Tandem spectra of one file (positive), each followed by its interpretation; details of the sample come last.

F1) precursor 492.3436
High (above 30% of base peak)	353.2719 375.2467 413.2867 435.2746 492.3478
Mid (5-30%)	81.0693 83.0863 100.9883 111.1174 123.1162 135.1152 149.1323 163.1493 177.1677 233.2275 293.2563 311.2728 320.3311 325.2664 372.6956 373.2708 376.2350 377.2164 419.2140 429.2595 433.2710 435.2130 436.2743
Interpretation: Losses from the precursor: C3H9N to 433.2710. Fragments with one fitting formula: 149.1323 C11H17+, 123.1162 C9H15+, 111.1174 C8H15+, 81.0693 C6H9+. Formula: undetermined. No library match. tR 405 s.

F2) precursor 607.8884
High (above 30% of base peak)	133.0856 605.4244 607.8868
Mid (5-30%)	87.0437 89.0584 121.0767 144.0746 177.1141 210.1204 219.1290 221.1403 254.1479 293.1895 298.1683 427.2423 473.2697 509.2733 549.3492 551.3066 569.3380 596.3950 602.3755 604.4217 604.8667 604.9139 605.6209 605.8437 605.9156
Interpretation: Fragments with one fitting formula: 89.0584 C4H9O2+, 87.0437 C4H7O2+. Commonly read as 89.0584 (polyethylene glycol unit), though other structures fit. Formula: undetermined. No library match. tR 405 s.

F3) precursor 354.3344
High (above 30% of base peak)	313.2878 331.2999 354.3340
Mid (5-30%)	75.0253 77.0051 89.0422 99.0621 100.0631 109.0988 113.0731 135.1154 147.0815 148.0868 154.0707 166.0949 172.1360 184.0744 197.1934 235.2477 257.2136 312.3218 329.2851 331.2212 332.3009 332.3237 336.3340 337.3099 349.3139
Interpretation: Best ion formula, uncertain: C22H44NO2+. A better scan would help confirm this. Much of the strong signal is not assigned to this ion. tR 455 s.

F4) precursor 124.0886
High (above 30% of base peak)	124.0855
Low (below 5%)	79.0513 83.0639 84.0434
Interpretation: Best ion formula, uncertain: C6H10N3+. tR 469 s.

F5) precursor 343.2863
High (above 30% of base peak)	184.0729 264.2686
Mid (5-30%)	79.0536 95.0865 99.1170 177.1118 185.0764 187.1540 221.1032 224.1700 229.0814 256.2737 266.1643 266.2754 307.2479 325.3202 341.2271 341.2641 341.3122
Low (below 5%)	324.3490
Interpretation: Fragments with one fitting formula: 99.1170 C7H15+, 79.0536 C6H7+. Formula: undetermined. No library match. tR 500 s.

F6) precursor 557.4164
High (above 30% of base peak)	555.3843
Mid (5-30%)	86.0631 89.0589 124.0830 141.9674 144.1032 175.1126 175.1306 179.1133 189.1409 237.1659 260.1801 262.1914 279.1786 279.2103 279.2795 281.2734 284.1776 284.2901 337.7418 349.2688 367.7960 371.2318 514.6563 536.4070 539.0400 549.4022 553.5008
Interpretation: Fragments with one fitting formula: 89.0589 C4H9O2+. Commonly read as 89.0589 (polyethylene glycol unit), though other structures fit. Formula: undetermined. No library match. tR 512 s.

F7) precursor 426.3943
High (above 30% of base peak)	226.2156 [C14H28NO+] 244.2262 [C14H30NO2+]
Mid (5-30%)	85.1042 198.1899 211.2016 227.1957 227.2208 228.2186 245.2346 259.1194 282.2769 [C18H36NO+] 309.2723 381.2733 407.3468 424.3246 424.4793
Low (below 5%)	109.0980 147.1255 177.1089 191.1924 203.0996 214.1049 244.1890 [C13H26NO3+] 300.2899 [C18H38NO2+] 424.3784
Interpretation: C26H52NO3+; most likely C26H51NO3 as [M+H]+. No structure assigned. Likely class: Fatty Acyls. tR 521 s.

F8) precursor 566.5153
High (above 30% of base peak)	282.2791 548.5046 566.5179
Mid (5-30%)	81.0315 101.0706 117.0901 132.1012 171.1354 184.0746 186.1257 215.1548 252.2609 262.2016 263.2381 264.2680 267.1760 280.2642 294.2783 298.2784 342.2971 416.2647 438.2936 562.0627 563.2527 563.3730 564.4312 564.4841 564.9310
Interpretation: Losses from the precursor: H2O to 548.5046. Fragments with one fitting formula: 101.0706 C4H9N2O+. Formula: undetermined. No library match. tR 532 s.

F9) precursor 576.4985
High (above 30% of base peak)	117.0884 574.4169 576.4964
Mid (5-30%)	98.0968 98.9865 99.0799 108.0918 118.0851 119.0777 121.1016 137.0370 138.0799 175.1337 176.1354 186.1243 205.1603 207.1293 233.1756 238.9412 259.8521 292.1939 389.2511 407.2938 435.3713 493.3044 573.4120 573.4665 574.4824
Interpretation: Best ion formula, uncertain: C34H67NNaO4+. Another ion of the same compound would help confirm this. tR 537 s.

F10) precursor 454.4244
High (above 30% of base peak)	98.9844 187.0366 226.2169 [C14H28NO+] 254.2470 [C16H32NO+] 272.2558 [C16H34NO2+] 282.2791 [C18H36NO+]
Mid (5-30%)	116.9941 188.0377 201.1901 227.2193 244.2289 255.2501 267.1790 273.2659 283.2831 289.1552 300.2880 [C18H38NO2+] 328.3304 452.5246 454.4237 [precursor]
Low (below 5%)	121.0150
Interpretation: Best ion formula, uncertain: C28H56NO3+. tR 550 s.
Ranked candidates for C28H55NO3 [M+H]+: N-dodecanoyl-N-(2-hydroxyethyl)tetradecanamide, CCCCCCCCCCCCCC(=O)N(CCO)C(=O)CCCCCCCCCCC: 0.07; [dodecanoyl(ethyl)amino] tetradecanoate, CCCCCCCCCCCCCC(=O)ON(CC)C(=O)CCCCCCCCCCC: 0.04; none of these: 0.89

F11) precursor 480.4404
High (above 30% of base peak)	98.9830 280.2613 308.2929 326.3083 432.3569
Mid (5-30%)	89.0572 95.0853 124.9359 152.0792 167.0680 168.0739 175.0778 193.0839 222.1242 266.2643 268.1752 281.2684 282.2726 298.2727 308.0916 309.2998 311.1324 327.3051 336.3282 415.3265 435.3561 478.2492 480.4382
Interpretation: Best ion formula, uncertain: C30H58NO3+. tR 555 s.

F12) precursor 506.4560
High (above 30% of base peak)	306.2784 [C20H36NO+] 324.2900 [C20H38NO2+]
Mid (5-30%)	85.0984 97.0671 98.9818 173.1151 183.0189 206.0999 224.2335 264.2722 277.1467 292.3088 307.2764 308.1063 325.2923 326.3004 337.2079 384.3306 446.2668 447.1654 457.2829 461.3785 462.4587 474.4577 492.4574 492.4943 503.2785 506.4584 [precursor]
Interpretation: Best ion formula, uncertain: C32H60NO3+. tR 559 s.

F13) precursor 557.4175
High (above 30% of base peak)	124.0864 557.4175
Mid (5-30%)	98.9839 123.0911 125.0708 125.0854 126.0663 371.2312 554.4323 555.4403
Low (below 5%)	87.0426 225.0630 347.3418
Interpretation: Fragments with one fitting formula: 125.0708 C6H9N2O+, 123.0911 C7H11N2+. Formula: undetermined. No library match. tR 564 s.

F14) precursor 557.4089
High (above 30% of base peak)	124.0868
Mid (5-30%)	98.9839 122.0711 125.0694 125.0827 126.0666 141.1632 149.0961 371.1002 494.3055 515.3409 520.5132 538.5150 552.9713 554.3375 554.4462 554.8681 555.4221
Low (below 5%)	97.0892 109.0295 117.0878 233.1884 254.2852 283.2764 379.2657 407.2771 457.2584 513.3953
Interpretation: Fragments with one fitting formula: 149.0961 C10H13O+, 141.1632 C10H21+. Formula: undetermined. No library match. tR 565 s.

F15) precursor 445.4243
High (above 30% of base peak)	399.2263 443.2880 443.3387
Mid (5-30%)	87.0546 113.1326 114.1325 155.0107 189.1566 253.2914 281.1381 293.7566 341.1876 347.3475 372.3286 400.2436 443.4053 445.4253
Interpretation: Fragments with one fitting formula: 113.1326 C8H17+, 87.0546 C3H7N2O+. Formula: undetermined. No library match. tR 570 s.

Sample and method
Organism: Homo sapiens
Mass spectrometer: maXis impact HD
This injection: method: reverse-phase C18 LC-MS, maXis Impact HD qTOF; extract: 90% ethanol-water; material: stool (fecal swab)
Title: American Gut Phase 1 - Metabolomics
